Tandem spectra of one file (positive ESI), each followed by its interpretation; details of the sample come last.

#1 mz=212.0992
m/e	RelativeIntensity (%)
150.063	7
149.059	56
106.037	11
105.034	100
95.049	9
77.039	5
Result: Tentatively 2-(2-Hydroxyethoxy)ethyl benzoate, O=C(OCCOCCO)c1ccccc1 (C11H14O4, [M+H]+). Likely class: Benzene and substituted derivatives. What was isolated is the M+1 isotope of that ion. (p = 0.69). tR 224 s.

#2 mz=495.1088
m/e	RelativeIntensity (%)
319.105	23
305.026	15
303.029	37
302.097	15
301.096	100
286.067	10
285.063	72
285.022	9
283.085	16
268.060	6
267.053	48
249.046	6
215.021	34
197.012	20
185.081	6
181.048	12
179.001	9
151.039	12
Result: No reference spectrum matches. Tentative formulas, best first: C21H23N2O10S+ 0.09. tR 228 s.

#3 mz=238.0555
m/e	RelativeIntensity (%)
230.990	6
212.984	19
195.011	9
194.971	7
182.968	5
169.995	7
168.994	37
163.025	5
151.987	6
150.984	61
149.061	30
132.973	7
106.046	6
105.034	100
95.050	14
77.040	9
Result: Reads as iron adduct ion (FeC7H20NO2S+). (p = 0.82). tR 225 s.

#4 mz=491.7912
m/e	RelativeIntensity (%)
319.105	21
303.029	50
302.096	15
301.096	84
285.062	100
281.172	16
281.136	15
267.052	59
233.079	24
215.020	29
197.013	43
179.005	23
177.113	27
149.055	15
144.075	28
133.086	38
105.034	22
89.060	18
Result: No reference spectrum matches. No formula scored well. Low-mass fragments fit 144.075 C5H10N3O2+, 89.060 C4H9O2+. Commonly read as 89.060 (polyethylene glycol unit), though other structures fit. tR 232 s.

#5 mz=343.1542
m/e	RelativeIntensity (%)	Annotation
215.020	7
197.016	6
179.069	6	C10H11O3+
164.083	11
163.156	6
163.075	100	C10H11O2+
149.057	10
105.033	97	C7H5O+
95.078	6
Result: Tentatively Di(propylene glycol) dibenzoate, CC(COCC(C)OC(=O)c1ccccc1)OC(=O)c1ccccc1 (C20H22O5, [M+H]+). (p = 0.60). tR 297 s.
Chance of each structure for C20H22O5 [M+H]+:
- Di(propylene glycol) dibenzoate, CC(COCC(C)OC(=O)c1ccccc1)OC(=O)c1ccccc1: 60%
- 2-(2-benzoyloxypropoxy)propyl benzoate, CC(COC(=O)c1ccccc1)OCC(C)OC(=O)c1ccccc1: 11%
- 3-(3-benzoyloxypropoxy)propyl benzoate, O=C(OCCCOCCCOC(=O)c1ccccc1)c1ccccc1: 10%
- 2-(1-benzoyloxypropan-2-yloxy)propyl benzoate, CC(COC(=O)c1ccccc1)OC(C)COC(=O)c1ccccc1: 9%
- none of these: 10%

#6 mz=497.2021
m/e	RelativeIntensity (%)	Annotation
497.198	10	C22H34NaO11+ precursor
438.181	4
437.179	11	C20H30NaO9+
377.157	9
317.134	5	C16H22NaO5+
262.113	11
261.109	100	C13H18NaO4+
260.096	6
259.093	42	C13H16NaO4+
175.111	4
Result: Ion C22H34NaO11+, likely [M+Na]+ of C22H34O11; structure open. This scan alone may not settle the call. (p = 0.87). tR 289 s.

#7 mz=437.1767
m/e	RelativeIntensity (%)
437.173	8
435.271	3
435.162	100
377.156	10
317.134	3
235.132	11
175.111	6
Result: Ion C20H30NaO9+, likely [M+Na]+ of C20H30O9; structure open. tR 286 s.

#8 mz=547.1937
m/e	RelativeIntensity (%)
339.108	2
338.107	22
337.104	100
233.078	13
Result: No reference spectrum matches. Tentative formulas, best first: C26H31N2O11+ 0.08. tR 237 s.

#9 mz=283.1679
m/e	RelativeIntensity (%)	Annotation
281.174	5
263.209	7
215.019	25
197.013	21
189.125	6
179.001	7
149.062	9
147.081	13	C10H11O+
145.015	5
133.066	8	C9H9O+
108.053	11
107.050	100	C7H7O+
105.034	17	C7H5O+
Result: Best ion formula, uncertain: C19H23O2+. This scan alone may not settle the call. (p = 0.82). tR 252 s.

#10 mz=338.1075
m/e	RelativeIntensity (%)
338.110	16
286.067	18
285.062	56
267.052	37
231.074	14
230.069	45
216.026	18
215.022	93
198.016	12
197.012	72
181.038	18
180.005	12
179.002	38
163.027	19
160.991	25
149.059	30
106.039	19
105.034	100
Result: Best ion formula, uncertain: C18H18NaO5+. What was isolated is the M+1 isotope of that ion. tR 228 s.

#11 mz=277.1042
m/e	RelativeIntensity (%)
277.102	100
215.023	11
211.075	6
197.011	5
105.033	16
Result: Best ion formula, uncertain: C13H18NaO5+. This scan alone may not settle the call. (p = 0.69). tR 233 s.

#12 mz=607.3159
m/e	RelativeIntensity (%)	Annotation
607.316	5	C33H43N4O7+ precursor
389.211	2
388.208	21
387.205	100
370.198	11
369.194	49
367.173	3
367.140	6
366.138	15	C21H20NO5+
365.136	11
351.183	9
333.171	2
287.117	6
269.107	6
262.113	4
261.108	5	C10H17N2O6+
247.085	6
229.075	2
Result: Ion C33H43N4O7+, likely [M+H]+ of C33H42N4O7; structure open. This scan alone may not settle the call. (p = 0.74). tR 281 s.

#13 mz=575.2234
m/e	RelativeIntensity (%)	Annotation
365.132	5	C20H22NaO5+
339.110	2
338.107	19
337.105	100
262.112	5
261.109	32	C13H18NaO4+
Result: Best ion formula, uncertain: C31H36NaO9+. (p = 0.60). tR 267 s.

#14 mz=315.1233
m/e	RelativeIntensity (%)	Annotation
313.200	2
215.023	3
150.061	10
149.059	100	C9H9O2+
106.038	2
105.034	31	C7H5O+
Result: Tentatively Diethylene glycol dibenzoate, O=C(OCCOCCOC(=O)c1ccccc1)c1ccccc1 (C18H18O5, [M+H]+). (p = 0.56). tR 280 s.
Chance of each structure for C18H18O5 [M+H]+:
- Diethylene glycol dibenzoate, O=C(OCCOCCOC(=O)c1ccccc1)c1ccccc1: 56%
- none of these: 44%

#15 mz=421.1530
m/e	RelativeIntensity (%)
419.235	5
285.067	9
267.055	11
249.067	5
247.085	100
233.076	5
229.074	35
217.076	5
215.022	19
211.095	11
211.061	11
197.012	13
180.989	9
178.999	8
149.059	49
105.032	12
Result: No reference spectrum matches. Tentative formulas, best first: C20H26N2O6P+ 0.11. tR 231 s.

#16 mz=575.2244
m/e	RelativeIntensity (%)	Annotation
366.142	3
365.137	13
339.115	3
338.109	21
337.105	100
262.112	7
261.109	49	C13H18NaO4+
Result: Best ion formula, uncertain: C31H36NaO9+. (p = 0.60). tR 300 s.

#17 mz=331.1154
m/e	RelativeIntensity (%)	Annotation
331.116	27	C16H20NaO6+ precursor
313.096	3
215.025	3
150.062	6
149.059	100
105.034	26	C7H5O+
Result: Ion C16H20NaO6+, likely [M+Na]+ of C16H20O6; structure open. (p = 0.84). tR 285 s.
Chance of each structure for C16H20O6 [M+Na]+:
- 2-[2-(2-prop-2-enoyloxyethoxy)ethoxy]ethyl benzoate, C=CC(=O)OCCOCCOCCOC(=O)c1ccccc1: 9%
- CCOC(=O)CC1(C2(c3ccccc3)OCCO2)OCCO1: 8%
- none of these: 83%

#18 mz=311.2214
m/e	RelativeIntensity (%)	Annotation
309.206	4
293.211	5	C18H29O3+
235.088	4
215.023	11
209.054	4
197.014	12
149.060	100	C9H9O2+
105.072	5	C8H9+
105.034	49	C7H5O+
97.104	4
Result: Ion formula C18H31O4+; adduct and structure open. This scan alone may not settle the call. (p = 0.95). tR 295 s.

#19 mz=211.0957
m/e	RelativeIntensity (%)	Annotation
153.070	4
150.064	5
149.059	55	C9H9O2+ (piece *CCOC(=O)c1ccccc1)
107.049	4	C7H7O+ (piece *C(=O)c1ccccc1)
106.036	7
105.034	100	C7H5O+ benzoyl
95.050	12	C6H7O+
77.039	5	C6H5+ phenyl
Result: [M+H]+ of C11H14O4, probably 2-(2-Hydroxyethoxy)ethyl benzoate, O=C(OCCOCCO)c1ccccc1. Likely class: Benzene and substituted derivatives. (p = 0.75). tR 291 s.
Chance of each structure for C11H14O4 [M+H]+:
- 2-(2-Hydroxyethoxy)ethyl benzoate, O=C(OCCOCCO)c1ccccc1: 75%
- none of these: 25%

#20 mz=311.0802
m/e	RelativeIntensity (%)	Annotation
311.079	17	C12H15N4O4S+ precursor
245.104	12	C12H13N4O2+
230.079	5
218.023	9	C6H8N3O4S+ (piece *S(=O)(=O)Nc1cc(OC)nc(OC)n1)
173.058	8	C6H9N2O4+
157.079	6
156.076	100	C6H10N3O2+ (piece *Nc1cc(OC)nc(OC)n1)
156.011	37	C6H6NO2S+ (piece *S(=O)(=O)c1ccc(N)cc1)
155.067	7
154.060	11	C6H8N3O2+ (piece *Nc1cc(OC)nc(OC)n1)
149.059	9	C9H9O2+
141.053	5
127.050	3
125.058	3
110.061	3
108.045	34	C6H6NO+
105.033	3
92.050	18	C6H6N+ (piece *c1ccc(N)cc1)
Result: [M+H]+ of C12H14N4O4S, probably Sulfadimethoxine, COc1cc(NS(=O)(=O)c2ccc(N)cc2)nc(OC)n1. Likely class: Benzene and substituted derivatives. (p = 0.78). tR 231 s.
Chance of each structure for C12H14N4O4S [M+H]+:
- Sulfadimethoxine, COc1cc(NS(=O)(=O)c2ccc(N)cc2)nc(OC)n1: 78%
- sulphamoprine, COc1cc(OC)nc(NS(=O)(=O)c2ccc(N)cc2)n1: 9%
- Sulfadoxine, COc1ncnc(NS(=O)(=O)c2ccc(N)cc2)c1OC: 5%
- none of these: 8%

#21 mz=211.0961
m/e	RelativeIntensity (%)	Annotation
150.063	5
149.060	59	C9H9O2+ (piece *CCOC(=O)c1ccccc1)
106.036	7
105.034	100	C7H5O+ benzoyl
95.050	11	C6H7O+
77.040	4	C6H5+ phenyl
Result: [M+H]+ of C11H14O4, probably 2-(2-Hydroxyethoxy)ethyl benzoate, O=C(OCCOCCO)c1ccccc1. Likely class: Benzene and substituted derivatives. (p = 0.75). tR 243 s.
Chance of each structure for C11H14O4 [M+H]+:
- 2-(2-Hydroxyethoxy)ethyl benzoate, O=C(OCCOCCO)c1ccccc1: 75%
- none of these: 25%

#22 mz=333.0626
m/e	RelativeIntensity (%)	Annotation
333.060	2	C12H14N4NaO4S+ precursor
331.208	9
285.064	3
267.052	2
230.068	7
215.021	10
209.071	2
197.011	7	C4H6N4NaO2S+
179.003	5
150.063	8
149.059	100
105.034	32	C7H5O+
Result: [M+Na]+ of C12H14N4O4S, probably Sulfadimethoxine, COc1cc(NS(=O)(=O)c2ccc(N)cc2)nc(OC)n1. Likely class: Benzene and substituted derivatives. Another ion of the same compound would help confirm this. (p = 0.74). tR 232 s.

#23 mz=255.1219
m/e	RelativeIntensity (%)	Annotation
151.073	4
150.062	14
149.059	100	C9H9O2+ (piece *CCOC(=O)c1ccccc1)
121.029	9	C7H5O2+ (piece *OC(=O)c1ccccc1)
106.036	5
105.034	54	C7H5O+ benzoyl
Result: [M+H]+ of C13H18O5, probably 2-[2-(2-hydroxyethoxy)ethoxy]ethyl benzoate, O=C(OCCOCCOCCO)c1ccccc1. Likely class: Benzene and substituted derivatives. (p = 0.79). tR 235 s.
Chance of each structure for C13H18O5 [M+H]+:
- 2-[2-(2-hydroxyethoxy)ethoxy]ethyl benzoate, O=C(OCCOCCOCCO)c1ccccc1: 79%
- none of these: 21%

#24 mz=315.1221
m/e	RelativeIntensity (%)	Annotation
150.062	11
149.059	100	C9H9O2+ (piece *CCOC(=O)c1ccccc1)
106.035	3
105.034	32	C7H5O+ benzoyl
Result: [M+H]+ of C18H18O5, probably Diethylene glycol dibenzoate, O=C(OCCOCCOC(=O)c1ccccc1)c1ccccc1. Likely class: Benzene and substituted derivatives. This scan alone may not settle the call. (p = 0.84). tR 240 s.
Chance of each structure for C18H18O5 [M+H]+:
- Diethylene glycol dibenzoate, O=C(OCCOCCOC(=O)c1ccccc1)c1ccccc1: 84%
- none of these: 16%

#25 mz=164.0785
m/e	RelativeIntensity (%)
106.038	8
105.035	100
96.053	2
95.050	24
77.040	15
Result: Ion formula C10H11O2+; adduct and structure open. What was isolated is the M+1 isotope of that ion. (p = 0.97). tR 272 s.

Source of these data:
Species: Homo sapiens
Mass spectrometer: maXis
Preparation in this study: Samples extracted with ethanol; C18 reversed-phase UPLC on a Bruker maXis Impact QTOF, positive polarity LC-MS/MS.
Clinical group: healthy late preterm infant
Material: skin swab
Method: C18 RP-UPLC maXis Impact positive mode
